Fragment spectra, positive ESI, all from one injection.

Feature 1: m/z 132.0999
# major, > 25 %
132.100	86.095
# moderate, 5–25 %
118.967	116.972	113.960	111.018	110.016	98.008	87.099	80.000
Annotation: Losses from the precursor: CH2O2 to 86.095. Low-mass fragments fit 86.095 C5H12N+. Possible markers: 86.095 (leucine or isoleucine immonium). Retention time: 8.6 min.

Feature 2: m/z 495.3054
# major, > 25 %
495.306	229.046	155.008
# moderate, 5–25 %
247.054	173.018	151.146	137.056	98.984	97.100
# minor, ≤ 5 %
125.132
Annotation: Ion formula C24H48O8P+; adduct and structure open. Retention time: 8.6 min.

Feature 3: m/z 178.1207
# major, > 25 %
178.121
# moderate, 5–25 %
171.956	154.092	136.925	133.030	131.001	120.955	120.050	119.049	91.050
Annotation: Ion formula C11H16NO+; adduct and structure open. A better scan would help confirm this. Retention time: 9.4 min.

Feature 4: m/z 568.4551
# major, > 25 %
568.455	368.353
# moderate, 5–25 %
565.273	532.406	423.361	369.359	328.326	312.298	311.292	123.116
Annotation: Best ion formula, uncertain: C33H62NO6+. A better scan would help confirm this. Retention time: 9.5 min.
Peak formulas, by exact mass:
- 123.116: C9H15+
- 311.292: C20H39O2+
- 368.353: C23H46NO2+
- 423.361: C30H47O+
- 568.455: C33H62NO6+ precursor

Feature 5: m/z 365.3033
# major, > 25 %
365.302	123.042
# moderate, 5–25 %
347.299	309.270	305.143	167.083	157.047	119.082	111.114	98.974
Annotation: Best ion formula, uncertain: C23H41O3+. A better scan would help confirm this. Much of the strong signal is not assigned to this ion. Retention time: 8.8 min.

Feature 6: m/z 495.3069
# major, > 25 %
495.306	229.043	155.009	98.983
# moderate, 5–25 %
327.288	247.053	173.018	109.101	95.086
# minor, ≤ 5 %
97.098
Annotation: Likely the lipid LPG O-18:2 (C24H47O8P, [M+H]+). Retention time: 8.6 min.
Peak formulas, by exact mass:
- 95.086: C7H11+
- 98.983: H4O4P+
- 109.101: C8H13+
- 155.009: C3H8O5P+
- 327.288: C20H39O3+
- 495.306: C24H48O8P+ precursor

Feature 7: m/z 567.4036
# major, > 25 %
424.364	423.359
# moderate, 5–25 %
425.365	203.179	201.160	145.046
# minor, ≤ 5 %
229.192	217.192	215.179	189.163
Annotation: Best ion formula, uncertain: C36H55O5+. A better scan would help confirm this. Retention time: 9.3 min.
Peak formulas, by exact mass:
- 203.179: C15H23+
- 423.359: C30H47O+

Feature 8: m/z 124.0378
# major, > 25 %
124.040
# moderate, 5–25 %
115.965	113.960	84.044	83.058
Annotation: Ion formula C6H6NO2+; adduct and structure open. A better scan would help confirm this. Retention time: 9.2 min.

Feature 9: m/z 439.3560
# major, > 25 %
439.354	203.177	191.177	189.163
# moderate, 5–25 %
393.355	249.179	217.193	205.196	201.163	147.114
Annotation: Ion formula C30H47O2+; adduct and structure open. A better scan would help confirm this. Retention time: 9.4 min.

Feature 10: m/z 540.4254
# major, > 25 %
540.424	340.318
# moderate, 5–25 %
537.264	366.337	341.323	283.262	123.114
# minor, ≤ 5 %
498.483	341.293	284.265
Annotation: Likely formula C31H57NO6 ([M+H]+, ion C31H58NO6+). Retention time: 8.7 min.
Ranked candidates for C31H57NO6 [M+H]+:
- CCCCCCCCCCCCCCCC(=O)OCCN1C(C)(C)CC(OC(=O)CCC(=O)O)CC1(C)C (in silico), p=23%
- not listed, p=77%
Peak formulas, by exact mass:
- 283.262: C18H35O2+
- 340.318: C21H42NO2+
- 366.337: C23H44NO2+
- 540.424: C31H58NO6+ precursor

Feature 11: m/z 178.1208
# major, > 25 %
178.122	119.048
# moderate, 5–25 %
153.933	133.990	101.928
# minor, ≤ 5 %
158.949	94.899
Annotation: Best ion formula, uncertain: C11H16NO+. A better scan would help confirm this. Retention time: 9.4 min.

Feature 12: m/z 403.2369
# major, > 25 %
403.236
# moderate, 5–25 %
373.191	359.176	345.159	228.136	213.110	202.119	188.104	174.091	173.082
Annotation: Unknown. Retention time: 9.1 min.

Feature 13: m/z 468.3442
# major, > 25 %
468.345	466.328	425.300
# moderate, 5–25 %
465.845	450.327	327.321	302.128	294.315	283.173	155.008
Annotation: Ion formula C23H51NO6P+; adduct and structure open. A better scan would help confirm this. Retention time: 8.6 min.

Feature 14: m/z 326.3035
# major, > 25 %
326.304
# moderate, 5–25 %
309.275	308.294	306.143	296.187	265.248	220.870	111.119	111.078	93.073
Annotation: Best ion formula, uncertain: C20H40NO2+. Retention time: 9.2 min.

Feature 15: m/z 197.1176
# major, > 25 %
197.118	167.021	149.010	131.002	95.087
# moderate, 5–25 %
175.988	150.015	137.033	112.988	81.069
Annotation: Low-mass fragments fit 95.087 C7H11+. Retention time: 9.1 min.

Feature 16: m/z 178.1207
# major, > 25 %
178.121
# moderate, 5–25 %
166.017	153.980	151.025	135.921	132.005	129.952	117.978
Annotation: Best ion formula, uncertain: C11H16NO+. A better scan would help confirm this. Retention time: 8.9 min.

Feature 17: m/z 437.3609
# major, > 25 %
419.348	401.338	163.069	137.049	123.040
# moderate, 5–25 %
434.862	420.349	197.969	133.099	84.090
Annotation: Ion formula C27H49O4+; adduct and structure open. A better scan would help confirm this. Much of the strong signal is not assigned to this ion. Retention time: 8.9 min.

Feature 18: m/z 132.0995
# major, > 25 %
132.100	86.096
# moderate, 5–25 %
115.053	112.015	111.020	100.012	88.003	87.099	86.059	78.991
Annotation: Low-mass fragments fit 86.059 C4H8NO+. Retention time: 8.6 min.

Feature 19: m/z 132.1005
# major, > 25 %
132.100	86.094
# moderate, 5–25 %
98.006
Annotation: Best ion formula, uncertain: C6H14NO2+. A better scan would help confirm this. Retention time: 9.2 min.

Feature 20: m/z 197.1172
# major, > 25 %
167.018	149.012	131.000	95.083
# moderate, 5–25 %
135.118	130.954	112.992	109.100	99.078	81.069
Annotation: Best ion formula, uncertain: C11H17O3+. This spectrum alone may not be enough to confirm it. Much of the strong signal is not assigned to this ion. Retention time: 9.0 min.

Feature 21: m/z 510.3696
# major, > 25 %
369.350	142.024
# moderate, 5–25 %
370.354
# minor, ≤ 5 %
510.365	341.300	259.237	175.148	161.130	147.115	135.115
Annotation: [M+H]+ of C29H52NO4P; probably CC(C)CCCC(C)C1CCC2C3CC=C4CC(OP(=O)(O)OCCN)CCC4(C)C3CCC12C or a near isomer. Retention time: 9.2 min.
Ranked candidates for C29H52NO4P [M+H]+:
- CC(C)CCCC(C)C1CCC2C3CC=C4CC(OP(=O)(O)OCCN)CCC4(C)C3CCC12C, p=36%
- not listed, p=64%
Peak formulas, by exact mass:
- 142.024: C2H9NO4P+
- 369.350: C27H45+
- 510.365: C29H53NO4P+ precursor

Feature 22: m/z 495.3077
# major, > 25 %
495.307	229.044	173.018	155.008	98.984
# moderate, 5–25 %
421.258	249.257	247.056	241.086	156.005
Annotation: Best ion formula, uncertain: C24H48O8P+. A better scan would help confirm this. Much of the strong signal is not assigned to this ion. Retention time: 8.6 min.

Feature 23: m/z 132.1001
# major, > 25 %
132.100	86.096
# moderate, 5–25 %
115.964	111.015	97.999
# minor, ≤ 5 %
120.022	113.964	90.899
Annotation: Losses from the precursor: CH2O2 to 86.096. Low-mass fragments fit 86.096 C5H12N+. Possible markers: 86.096 (leucine or isoleucine immonium). Retention time: 9.3 min.

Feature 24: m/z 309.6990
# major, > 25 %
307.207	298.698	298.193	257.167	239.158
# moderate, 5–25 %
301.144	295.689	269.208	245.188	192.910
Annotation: No confident match or formula. Retention time: 8.8 min.

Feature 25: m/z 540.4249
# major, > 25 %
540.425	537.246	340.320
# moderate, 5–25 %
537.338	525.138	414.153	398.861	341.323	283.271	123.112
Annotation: Best ion formula, uncertain: C31H58NO6+. Retention time: 8.7 min.

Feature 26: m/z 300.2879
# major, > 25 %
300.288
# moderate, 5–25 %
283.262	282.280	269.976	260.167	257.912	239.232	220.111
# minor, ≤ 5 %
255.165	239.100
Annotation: Best ion formula, uncertain: C18H38NO2+. Retention time: 8.9 min.

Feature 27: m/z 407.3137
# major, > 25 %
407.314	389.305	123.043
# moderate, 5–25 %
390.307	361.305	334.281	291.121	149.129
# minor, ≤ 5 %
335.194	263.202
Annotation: Ion formula C25H43O4+; adduct and structure open. A better scan would help confirm this. Retention time: 9.3 min.
Peak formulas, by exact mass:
- 123.043: C7H7O2+
- 263.202: C17H27O2+
- 389.305: C25H41O3+ (H2O lost)
- 407.314: C25H43O4+ precursor

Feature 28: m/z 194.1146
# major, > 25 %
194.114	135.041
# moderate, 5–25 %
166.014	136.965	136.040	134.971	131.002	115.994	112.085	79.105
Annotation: Best ion formula, uncertain: C9H17NNaO2+. A better scan would help confirm this. Retention time: 8.9 min.

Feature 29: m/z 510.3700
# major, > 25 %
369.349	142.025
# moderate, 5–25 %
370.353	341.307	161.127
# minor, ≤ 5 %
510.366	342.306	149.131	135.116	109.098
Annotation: [M+H]+ of C29H52NO4P; probably CC(C)CCCC(C)C1CCC2C3CC=C4CC(OP(=O)(O)OCCN)CCC4(C)C3CCC12C or a near isomer. Retention time: 9.2 min.
Ranked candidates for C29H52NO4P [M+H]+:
- CC(C)CCCC(C)C1CCC2C3CC=C4CC(OP(=O)(O)OCCN)CCC4(C)C3CCC12C, p=35%
- not listed, p=65%
Peak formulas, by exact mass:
- 135.116: C10H15+
- 142.025: C2H9NO4P+
- 369.349: C27H45+
- 510.366: C29H53NO4P+ precursor

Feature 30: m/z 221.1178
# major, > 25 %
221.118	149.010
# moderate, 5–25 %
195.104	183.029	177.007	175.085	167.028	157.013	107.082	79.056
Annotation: No confident match or formula. Retention time: 8.9 min.

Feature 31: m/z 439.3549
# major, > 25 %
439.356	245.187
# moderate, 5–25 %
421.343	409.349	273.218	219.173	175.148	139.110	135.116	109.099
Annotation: Best ion formula, uncertain: C30H47O2+. A better scan would help confirm this. Retention time: 8.8 min.
Peak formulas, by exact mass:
- 135.116: C10H15+
- 139.110: C9H15O+
- 175.148: C13H19+
- 219.173: C15H23O+
- 273.218: C19H29O+
- 409.349: C29H45O+ (CH2O lost)
- 421.343: C30H45O+ (H2O lost)
- 439.356: C30H47O2+ precursor

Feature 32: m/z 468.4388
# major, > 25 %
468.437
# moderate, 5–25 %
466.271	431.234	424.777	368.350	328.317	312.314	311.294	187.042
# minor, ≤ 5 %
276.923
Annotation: Best ion formula, uncertain: C29H58NO3+. A better scan would help confirm this. Retention time: 9.4 min.

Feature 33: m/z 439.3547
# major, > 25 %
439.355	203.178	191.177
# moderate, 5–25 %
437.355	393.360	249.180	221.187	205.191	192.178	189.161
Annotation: Ion formula C30H47O2+; adduct and structure open. A better scan would help confirm this. Retention time: 9.5 min.
Ranked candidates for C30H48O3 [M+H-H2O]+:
- Dulcioic acid, CC1C(C(=O)O)CCC2(C)CCC3(C)C(=CCC4C5(C)CCC(O)C(C)(C)C5CCC43C)C12, p=5%
- Maprounic acid b805169k075, CC1CCC2(C)CCC3(C)C(=CCC4C5(C)CCC(O)C(C)(C)C5CCC43C)C2C1C(=O)O, p=4%
- CC(C)C1CCC2C3=CCC4C5(C)CCC(O)C(C)(C)C5CCC4(C)C3(C)CCC21C(=O)O, p=3%
- not listed, p=88%
Peak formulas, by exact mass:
- 191.177: C14H23+
- 203.178: C15H23+
- 439.355: C30H47O2+ precursor

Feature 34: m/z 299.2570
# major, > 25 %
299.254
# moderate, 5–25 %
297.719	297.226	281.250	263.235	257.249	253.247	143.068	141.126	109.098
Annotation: Best ion formula, uncertain: C18H35O3+. Retention time: 8.7 min.

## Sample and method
Source: Mus musculus
MS platform: maXis
Preparation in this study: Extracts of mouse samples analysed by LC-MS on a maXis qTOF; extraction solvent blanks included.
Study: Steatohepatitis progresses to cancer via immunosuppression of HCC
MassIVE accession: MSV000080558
